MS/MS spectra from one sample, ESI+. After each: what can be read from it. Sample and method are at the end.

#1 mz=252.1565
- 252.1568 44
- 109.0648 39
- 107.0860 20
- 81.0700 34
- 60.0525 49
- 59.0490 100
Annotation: C12H23NNaO3+; most likely C12H23NO3 as [M+Na]+. No structure assigned. This ion alone may not settle the call. Confidence 0.72. The spectrum may be mixed. RT = 53 s CE 50.
Peaks:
  m/z 59.0490 C3H7O+ loss of C9H16NNaO2
  m/z 81.0700 C6H9+ loss of C6H14NNaO3
  m/z 107.0860 C8H11+ loss of C4H12NNaO3
  m/z 109.0648 C7H9O+ loss of C5H14NNaO2
  m/z 252.1568 C12H23NNaO3+ precursor

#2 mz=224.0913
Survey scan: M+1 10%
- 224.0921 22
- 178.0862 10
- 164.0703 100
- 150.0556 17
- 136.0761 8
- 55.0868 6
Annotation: C11H14NO4+; most likely C11H13NO4 as [M+H]+. No structure assigned. Confidence 0.77. RT = 54 s CE 50.
Peaks:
  m/z 136.0761 C8H10NO+ loss of C3H4O3
  m/z 150.0556 C8H8NO2+ loss of C3H6O2
  m/z 164.0703 C9H10NO2+ loss of C2H4O2
  m/z 178.0862 C10H12NO2+ loss of CH2O2
  m/z 224.0921 C11H14NO4+ precursor

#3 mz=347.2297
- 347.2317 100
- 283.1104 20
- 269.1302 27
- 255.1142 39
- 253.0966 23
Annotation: Ion formula probably C18H32N2NaO3+. This ion alone may not settle the call. Some main peaks are unassigned, so the spectrum may be mixed. The spectrum may be mixed. RT = 54 s CE 50.

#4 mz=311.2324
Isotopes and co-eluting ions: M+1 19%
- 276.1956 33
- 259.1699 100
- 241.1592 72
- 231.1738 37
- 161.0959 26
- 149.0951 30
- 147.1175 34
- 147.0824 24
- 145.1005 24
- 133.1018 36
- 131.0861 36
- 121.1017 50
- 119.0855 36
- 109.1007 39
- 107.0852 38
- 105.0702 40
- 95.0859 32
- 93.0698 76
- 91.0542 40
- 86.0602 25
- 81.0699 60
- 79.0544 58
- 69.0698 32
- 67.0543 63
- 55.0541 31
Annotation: Mass differences fit H2O + NH3 to 276.1956. By mass alone: 119.0855 C9H11+, 109.1007 C8H13+, 107.0852 C8H11+, 105.0702 C8H9+, 93.0698 C7H9+, 91.0542 C7H7+, 86.0602 C4H8NO+, 81.0699 C6H9+, 79.0544 C6H7+, 69.0698 C5H9+, 67.0543 C5H7+, 55.0541 C4H7+. Often a marker: 91.0542 (benzyl or tropylium); isomers are possible. Formula: undetermined. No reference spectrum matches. RT = 55 s CE 50.

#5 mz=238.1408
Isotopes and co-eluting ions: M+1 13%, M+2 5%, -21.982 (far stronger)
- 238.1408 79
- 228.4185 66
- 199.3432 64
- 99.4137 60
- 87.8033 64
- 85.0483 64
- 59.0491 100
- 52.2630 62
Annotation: Ion formula probably C11H21NNaO3+. This ion alone may not settle the call. Some main peaks are unassigned, so the spectrum may be mixed. RT = 55 s CE 50.

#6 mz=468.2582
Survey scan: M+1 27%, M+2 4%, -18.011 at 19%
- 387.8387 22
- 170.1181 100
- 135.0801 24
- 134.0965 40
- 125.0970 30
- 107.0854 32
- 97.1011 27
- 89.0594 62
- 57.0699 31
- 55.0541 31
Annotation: By mass alone: 135.0801 C9H11O+, 134.0965 C9H12N+, 107.0854 C8H11+, 97.1011 C7H13+, 89.0594 C4H9O2+, 57.0699 C4H9+, 55.0541 C4H7+. Often a marker: 89.0594 (polyethylene glycol unit); isomers are possible. Formula: undetermined. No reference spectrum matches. RT = 55 s CE 50.

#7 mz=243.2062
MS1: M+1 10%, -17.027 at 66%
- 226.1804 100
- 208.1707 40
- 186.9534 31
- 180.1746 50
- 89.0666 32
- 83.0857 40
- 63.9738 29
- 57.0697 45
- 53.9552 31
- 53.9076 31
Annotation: Ion formula probably C13H27N2O2+. Confidence 0.78. RT = 55 s CE 50.
Peaks:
  m/z 57.0697 C4H9+ loss of C9H18N2O2
  m/z 83.0857 C6H11+ loss of C7H16N2O2
  m/z 180.1746 C12H22N+ loss of CH5NO2
  m/z 226.1804 C13H24NO2+ loss of NH3

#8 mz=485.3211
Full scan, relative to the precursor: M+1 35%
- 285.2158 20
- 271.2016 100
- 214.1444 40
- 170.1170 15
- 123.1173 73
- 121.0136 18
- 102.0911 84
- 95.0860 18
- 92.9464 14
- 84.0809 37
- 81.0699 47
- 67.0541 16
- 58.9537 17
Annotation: By mass alone: 170.1170 C9H16NO2+, 102.0911 C5H12NO+, 84.0809 C5H10N+, 81.0699 C6H9+, 67.0541 C5H7+. Often a marker: 84.0809 (lysine or pipecolate immonium); isomers are possible. Formula: undetermined. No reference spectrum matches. RT = 56 s CE 50.

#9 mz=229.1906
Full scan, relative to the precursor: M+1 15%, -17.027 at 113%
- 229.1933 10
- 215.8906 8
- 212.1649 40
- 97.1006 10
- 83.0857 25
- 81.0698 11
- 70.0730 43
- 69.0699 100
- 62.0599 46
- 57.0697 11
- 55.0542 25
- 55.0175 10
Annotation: Ion formula probably C12H25N2O2+. Confidence 0.88. RT = 57 s CE 50.
Peaks:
  m/z 55.0175 C3H3O+ loss of C9H22N2O
  m/z 55.0542 C4H7+ loss of C8H18N2O2
  m/z 57.0697 C4H9+ loss of C8H16N2O2
  m/z 62.0599 C2H8NO+ loss of C10H17NO
  m/z 69.0699 C5H9+ loss of C7H16N2O2
  m/z 81.0698 C6H9+ loss of C6H16N2O2
  m/z 83.0857 C6H11+ loss of C6H14N2O2
  m/z 97.1006 C7H13+ loss of C5H12N2O2
  m/z 212.1649 C12H22NO2+ loss of NH3
  m/z 229.1933 C12H25N2O2+ precursor

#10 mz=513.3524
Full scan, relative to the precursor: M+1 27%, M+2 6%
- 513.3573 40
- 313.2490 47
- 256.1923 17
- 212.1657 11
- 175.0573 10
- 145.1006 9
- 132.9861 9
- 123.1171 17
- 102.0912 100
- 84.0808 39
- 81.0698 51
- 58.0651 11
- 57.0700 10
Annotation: Ranked ion formulas (unconfirmed): C27H49N2O7+ 0.83. Assuming C27H49N2O7+: fragment formulas: 313.2490 C17H33N2O3+, 145.1006 C11H13+, 123.1171 C9H15+, 102.0912 C5H12NO+, 84.0808 C5H10N+, 81.0698 C6H9+, 58.0651 C3H8N+, 57.0700 C4H9+. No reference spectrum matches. RT = 57 s CE 50.

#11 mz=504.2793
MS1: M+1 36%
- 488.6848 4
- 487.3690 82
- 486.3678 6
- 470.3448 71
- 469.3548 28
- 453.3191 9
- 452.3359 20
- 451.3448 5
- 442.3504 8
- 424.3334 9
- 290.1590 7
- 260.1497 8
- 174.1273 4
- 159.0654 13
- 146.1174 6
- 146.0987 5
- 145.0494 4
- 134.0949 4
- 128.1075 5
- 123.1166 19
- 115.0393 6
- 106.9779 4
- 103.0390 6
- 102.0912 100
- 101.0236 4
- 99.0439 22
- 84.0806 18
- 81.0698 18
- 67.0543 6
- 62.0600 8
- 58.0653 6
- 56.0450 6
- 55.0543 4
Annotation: By mass alone: 159.0654 C7H11O4+, 146.1174 C7H16NO2+, 123.1166 C9H15+, 115.0393 C5H7O3+, 103.0390 C4H7O3+, 102.0912 C5H12NO+, 99.0439 C5H7O2+, 84.0806 C5H10N+, 81.0698 C6H9+, 67.0543 C5H7+, 62.0600 C2H8NO+, 58.0653 C3H8N+. Often a marker: 84.0806 (lysine or pipecolate immonium); isomers are possible. Formula: undetermined. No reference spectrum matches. RT = 57 s CE 50.

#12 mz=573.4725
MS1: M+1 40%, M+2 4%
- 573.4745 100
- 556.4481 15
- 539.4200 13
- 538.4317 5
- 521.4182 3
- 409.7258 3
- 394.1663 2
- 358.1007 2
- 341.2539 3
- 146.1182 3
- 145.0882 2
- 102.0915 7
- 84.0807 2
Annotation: Ranked ion formulas (unconfirmed): C34H61N4O3+ 0.86. Assuming C34H61N4O3+: fragments: 556.4481 C34H58N3O3+, 341.2539 C17H33N4O3+, 146.1182 C7H16NO2+, 102.0915 C5H12NO+, 84.0807 C5H10N+. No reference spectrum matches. RT = 57 s CE 50.

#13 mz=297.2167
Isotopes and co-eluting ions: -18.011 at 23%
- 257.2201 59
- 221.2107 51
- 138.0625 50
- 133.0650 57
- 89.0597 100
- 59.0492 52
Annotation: C16H29N2O3+; most likely C16H28N2O3 as [M+H]+. No structure assigned. Confidence 0.70. RT = 57 s CE 50.
Peaks:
  m/z 59.0492 C3H7O+
  m/z 133.0650 C9H9O+ loss of C7H20N2O2

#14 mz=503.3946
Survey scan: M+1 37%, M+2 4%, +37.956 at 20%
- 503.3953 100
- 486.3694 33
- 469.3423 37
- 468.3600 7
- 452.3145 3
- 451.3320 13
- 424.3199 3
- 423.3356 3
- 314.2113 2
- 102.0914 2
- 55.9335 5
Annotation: Composition C29H51N4O3+; not identified further. RT = 58 s CE 50.

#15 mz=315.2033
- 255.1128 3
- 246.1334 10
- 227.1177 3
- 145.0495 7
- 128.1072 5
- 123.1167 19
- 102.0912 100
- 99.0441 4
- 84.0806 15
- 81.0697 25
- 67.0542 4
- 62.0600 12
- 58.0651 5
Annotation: Reads as multiply charged ion. This ion alone may not settle the call. Confidence 0.90. RT = 58 s CE 50.

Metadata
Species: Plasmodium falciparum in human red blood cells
Instrument: Thermo Orbitrap Exploris 240
Sample: strain: PfD7-GFP; material: red blood cells; treatment: vehicle (DMSO); time: 8 h; health: infected; chromatography: HILIC; Atlantis Premier BEH Z-HILIC (100 x 2.1mm, 1.7um)
Title: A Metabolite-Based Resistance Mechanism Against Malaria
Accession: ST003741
